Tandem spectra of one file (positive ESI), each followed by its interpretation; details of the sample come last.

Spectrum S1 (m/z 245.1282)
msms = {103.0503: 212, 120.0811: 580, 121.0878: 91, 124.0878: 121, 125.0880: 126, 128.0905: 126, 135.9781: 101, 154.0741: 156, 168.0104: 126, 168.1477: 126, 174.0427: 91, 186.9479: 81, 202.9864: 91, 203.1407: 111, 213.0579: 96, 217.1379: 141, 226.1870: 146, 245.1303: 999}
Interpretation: Main product ions: 120.0811 C8H10N+, 103.0503 C3H7N2O2+. C14H17N2O2+; most likely C14H16N2O2 as [M+H]+. No structure assigned. It comes off at 6.3 min.

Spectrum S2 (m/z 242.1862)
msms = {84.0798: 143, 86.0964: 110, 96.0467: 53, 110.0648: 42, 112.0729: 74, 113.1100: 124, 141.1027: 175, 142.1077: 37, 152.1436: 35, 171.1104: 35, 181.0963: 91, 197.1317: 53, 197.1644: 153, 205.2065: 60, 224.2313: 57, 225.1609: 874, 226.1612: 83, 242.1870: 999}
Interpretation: Ion formula probably C12H24N3O2+. This scan alone may not settle the call. Confidence 0.77. It comes off at 6.6 min.
Possible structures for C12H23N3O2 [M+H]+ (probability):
3-(4-aminobutyl)-6-(2-methylpropyl)piperazine-2,5-dione, CC(C)CC1NC(=O)C(CCCCN)NC1=O: 0.25
3-(4-aminobutyl)-6-[(2S)-butan-2-yl]piperazine-2,5-dione, CCC(C)C1NC(=O)C(CCCCN)NC1=O (in silico): 0.03
CC(C)CC1C(=O)NC(CCCN)C(=O)N1C: 0.03
not listed: 0.69

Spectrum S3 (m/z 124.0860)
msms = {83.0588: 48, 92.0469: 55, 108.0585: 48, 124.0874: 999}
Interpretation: The ion is C6H10N3+. This scan alone may not settle the call. It comes off at 8.1 min.

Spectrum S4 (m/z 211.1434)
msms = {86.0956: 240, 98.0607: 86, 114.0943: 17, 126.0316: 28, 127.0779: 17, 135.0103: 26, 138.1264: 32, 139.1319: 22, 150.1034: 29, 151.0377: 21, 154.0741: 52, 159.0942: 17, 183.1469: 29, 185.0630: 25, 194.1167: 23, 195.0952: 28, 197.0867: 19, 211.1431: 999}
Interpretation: Ion formula probably C11H19N2O2+. Confidence 0.89. It comes off at 7.0 min.
Possible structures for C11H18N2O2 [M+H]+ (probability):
Cyclo(proline-leucine), CC(C)CC1NC(=O)C2CCCN2C1=O: 0.14
CCCCC1NC(=O)C2CCCN2C1=O: 0.05
not listed: 0.81

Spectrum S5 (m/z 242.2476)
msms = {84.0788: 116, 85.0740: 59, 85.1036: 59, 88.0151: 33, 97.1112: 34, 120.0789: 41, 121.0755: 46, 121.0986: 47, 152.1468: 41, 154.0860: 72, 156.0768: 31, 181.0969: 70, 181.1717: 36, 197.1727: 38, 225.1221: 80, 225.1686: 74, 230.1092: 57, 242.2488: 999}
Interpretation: The ion is C15H32NO+. This scan alone may not settle the call. It comes off at 6.6 min.

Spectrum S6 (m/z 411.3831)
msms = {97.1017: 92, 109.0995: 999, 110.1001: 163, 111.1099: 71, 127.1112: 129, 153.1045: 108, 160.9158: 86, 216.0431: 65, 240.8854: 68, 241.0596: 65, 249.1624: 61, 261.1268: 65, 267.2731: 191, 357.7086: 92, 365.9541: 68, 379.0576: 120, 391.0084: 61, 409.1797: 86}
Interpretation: Assigned ions: 127.1112 C8H15O+, 109.0995 C8H13+, 97.1017 C7H13+. Ion formula probably C26H51O3+. Confidence 0.60. It comes off at 7.7 min.

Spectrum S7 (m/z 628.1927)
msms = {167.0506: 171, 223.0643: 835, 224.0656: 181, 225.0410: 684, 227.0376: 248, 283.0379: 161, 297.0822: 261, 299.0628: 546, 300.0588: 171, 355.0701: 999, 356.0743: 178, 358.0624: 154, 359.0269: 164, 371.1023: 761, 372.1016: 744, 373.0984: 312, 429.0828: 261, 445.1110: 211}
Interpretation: Reads as siloxane background ion. Confidence 0.95. It comes off at 7.4 min.

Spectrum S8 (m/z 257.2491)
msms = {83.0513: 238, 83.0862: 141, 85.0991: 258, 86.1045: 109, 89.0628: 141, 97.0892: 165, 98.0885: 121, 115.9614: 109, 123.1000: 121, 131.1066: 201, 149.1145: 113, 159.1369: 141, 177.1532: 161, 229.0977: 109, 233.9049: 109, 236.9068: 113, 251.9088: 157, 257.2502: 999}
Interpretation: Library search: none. No confident formula. By mass alone: 83.0862 C6H11+. It comes off at 6.7 min.

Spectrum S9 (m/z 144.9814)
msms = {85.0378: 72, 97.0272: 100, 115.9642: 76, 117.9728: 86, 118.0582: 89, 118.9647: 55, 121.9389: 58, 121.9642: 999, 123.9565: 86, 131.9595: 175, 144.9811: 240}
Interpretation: Reads as inorganic or metal-containing ion. Confidence 0.80. It comes off at 7.8 min.

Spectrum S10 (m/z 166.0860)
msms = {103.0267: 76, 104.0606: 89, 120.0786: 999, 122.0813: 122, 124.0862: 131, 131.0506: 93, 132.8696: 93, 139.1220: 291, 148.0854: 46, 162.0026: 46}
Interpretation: The ion is C9H12NO2+. This scan alone may not settle the call. It comes off at 6.8 min.

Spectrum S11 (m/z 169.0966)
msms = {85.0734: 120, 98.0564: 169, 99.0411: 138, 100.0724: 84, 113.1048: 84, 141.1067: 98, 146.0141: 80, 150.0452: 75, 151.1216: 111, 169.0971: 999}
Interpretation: The ion is C8H13N2O2+. This scan alone may not settle the call. It comes off at 6.7 min.

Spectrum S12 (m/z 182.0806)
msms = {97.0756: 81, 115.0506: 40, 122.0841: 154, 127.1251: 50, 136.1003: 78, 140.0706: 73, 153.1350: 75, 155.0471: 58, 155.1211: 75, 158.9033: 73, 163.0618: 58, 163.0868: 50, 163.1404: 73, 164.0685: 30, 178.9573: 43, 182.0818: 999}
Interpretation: Ion formula probably C9H12NO3+. This scan alone may not settle the call. It comes off at 8.0 min.

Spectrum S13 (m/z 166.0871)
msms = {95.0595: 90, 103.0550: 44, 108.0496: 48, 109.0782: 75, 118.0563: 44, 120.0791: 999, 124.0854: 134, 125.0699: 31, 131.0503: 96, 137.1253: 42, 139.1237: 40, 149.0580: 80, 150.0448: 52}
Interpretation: Likely Phenylalanine, NC(Cc1ccccc1)C(=O)O (C9H11NO2, [M+H]+). This scan alone may not settle the call. Confidence 0.89. It comes off at 7.7 min.
Possible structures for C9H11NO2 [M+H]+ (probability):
Phenylalanine, NC(Cc1ccccc1)C(=O)O: 0.89
not listed: 0.11

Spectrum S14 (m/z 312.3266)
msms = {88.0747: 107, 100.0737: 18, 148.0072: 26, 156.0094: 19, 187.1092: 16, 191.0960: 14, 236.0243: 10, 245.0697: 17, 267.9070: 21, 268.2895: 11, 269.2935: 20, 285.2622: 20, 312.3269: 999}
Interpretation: The ion is C20H42NO+. This scan alone may not settle the call. It comes off at 7.3 min.

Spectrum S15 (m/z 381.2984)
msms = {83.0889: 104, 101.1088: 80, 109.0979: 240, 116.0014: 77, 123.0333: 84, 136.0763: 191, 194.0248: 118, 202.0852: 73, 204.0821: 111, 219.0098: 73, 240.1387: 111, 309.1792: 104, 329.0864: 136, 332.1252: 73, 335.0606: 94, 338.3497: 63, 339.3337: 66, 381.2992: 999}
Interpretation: The ion is C21H42NaO4+. This ion alone may not settle the call. It comes off at 7.0 min.

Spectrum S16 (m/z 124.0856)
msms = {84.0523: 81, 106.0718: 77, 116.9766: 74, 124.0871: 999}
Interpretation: The ion is C6H10N3+. This scan alone may not settle the call. It comes off at 7.3 min.

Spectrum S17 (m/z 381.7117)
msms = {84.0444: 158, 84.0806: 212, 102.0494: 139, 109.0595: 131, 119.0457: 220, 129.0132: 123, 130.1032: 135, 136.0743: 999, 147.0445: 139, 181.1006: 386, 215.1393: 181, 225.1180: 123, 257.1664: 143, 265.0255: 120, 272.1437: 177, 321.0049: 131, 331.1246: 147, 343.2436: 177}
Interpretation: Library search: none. No confident formula. By mass alone: 84.0806 C5H10N+, 84.0444 C4H6NO+. Possible markers: 84.0806 (lysine or pipecolate immonium), 84.0444 (glutamate or glutamine fragment). It comes off at 7.7 min.

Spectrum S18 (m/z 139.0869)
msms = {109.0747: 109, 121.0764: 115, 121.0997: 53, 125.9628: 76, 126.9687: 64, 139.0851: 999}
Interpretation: Assigned ions: 121.0764 C7H9N2+, 109.0747 C6H9N2+. C7H11N2O+; most likely C7H10N2O as [M+H]+. No structure assigned. Confidence 0.89. It comes off at 6.8 min.
Possible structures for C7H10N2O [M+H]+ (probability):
(5,6-dimethylpyrimidin-4-yl)methanol, Cc1ncnc(CO)c1C: 0.11
[(2-methyl-3-pyridinyl)amino]methanol, Cc1ncccc1NCO: 0.06
(2,5-dimethylpyrimidin-4-yl)methanol, Cc1ncc(C)c(CO)n1: 0.05
not listed: 0.78

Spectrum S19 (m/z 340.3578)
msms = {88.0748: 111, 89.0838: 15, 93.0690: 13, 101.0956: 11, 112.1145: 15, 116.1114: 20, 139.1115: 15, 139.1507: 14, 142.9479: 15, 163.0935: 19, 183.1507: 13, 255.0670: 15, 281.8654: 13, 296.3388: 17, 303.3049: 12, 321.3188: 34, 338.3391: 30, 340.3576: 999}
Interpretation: Ion formula probably C22H46NO+. It comes off at 8.0 min.

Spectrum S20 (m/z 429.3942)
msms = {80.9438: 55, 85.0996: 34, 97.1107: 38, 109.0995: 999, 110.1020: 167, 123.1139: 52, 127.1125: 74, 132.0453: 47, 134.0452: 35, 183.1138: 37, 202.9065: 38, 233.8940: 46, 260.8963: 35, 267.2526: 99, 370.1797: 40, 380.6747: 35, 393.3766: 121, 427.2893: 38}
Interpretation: Ion formula probably C26H53O4+. This ion alone may not settle the call. Confidence 0.86. It comes off at 7.7 min.

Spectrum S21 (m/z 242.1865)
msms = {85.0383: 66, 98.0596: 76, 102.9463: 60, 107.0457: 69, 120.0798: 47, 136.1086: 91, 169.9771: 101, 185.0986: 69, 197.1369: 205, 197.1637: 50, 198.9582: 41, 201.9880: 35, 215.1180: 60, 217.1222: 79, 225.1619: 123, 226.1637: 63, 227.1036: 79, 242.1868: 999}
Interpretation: Ion formula probably C12H24N3O2+. This scan alone may not settle the call. It comes off at 7.2 min.

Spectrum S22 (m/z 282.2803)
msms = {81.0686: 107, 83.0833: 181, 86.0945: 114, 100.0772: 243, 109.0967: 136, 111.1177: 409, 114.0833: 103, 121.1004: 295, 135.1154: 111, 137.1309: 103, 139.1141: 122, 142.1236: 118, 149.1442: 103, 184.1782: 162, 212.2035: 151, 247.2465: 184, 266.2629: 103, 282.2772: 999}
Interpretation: Ion formula probably C18H36NO+. It comes off at 6.3 min.

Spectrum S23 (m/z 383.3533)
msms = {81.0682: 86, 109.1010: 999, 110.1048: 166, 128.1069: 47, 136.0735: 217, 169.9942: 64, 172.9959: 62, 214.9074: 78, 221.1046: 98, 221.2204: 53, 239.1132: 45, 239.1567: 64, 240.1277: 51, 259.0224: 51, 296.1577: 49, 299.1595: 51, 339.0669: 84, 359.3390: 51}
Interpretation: The ion is C24H47O3+. This scan alone may not settle the call. Confidence 0.97. It comes off at 7.0 min.

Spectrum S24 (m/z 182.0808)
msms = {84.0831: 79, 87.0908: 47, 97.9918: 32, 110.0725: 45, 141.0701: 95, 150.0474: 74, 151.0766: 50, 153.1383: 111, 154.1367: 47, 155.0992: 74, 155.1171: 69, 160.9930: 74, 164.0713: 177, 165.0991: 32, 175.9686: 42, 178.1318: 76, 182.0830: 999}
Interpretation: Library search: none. No confident formula. It comes off at 7.4 min.

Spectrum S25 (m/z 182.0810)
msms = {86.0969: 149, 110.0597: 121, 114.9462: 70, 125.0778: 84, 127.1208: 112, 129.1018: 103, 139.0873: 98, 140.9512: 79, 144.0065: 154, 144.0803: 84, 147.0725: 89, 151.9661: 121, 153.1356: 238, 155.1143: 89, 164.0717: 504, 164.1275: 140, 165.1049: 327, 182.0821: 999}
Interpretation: Ion formula probably C9H12NO3+. It comes off at 6.8 min.

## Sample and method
Organism: Klebsiella pneumoniae
MS platform: maXis 4G
Sample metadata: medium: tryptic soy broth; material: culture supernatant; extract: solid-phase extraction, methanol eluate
Study: AMG Bloom Attack
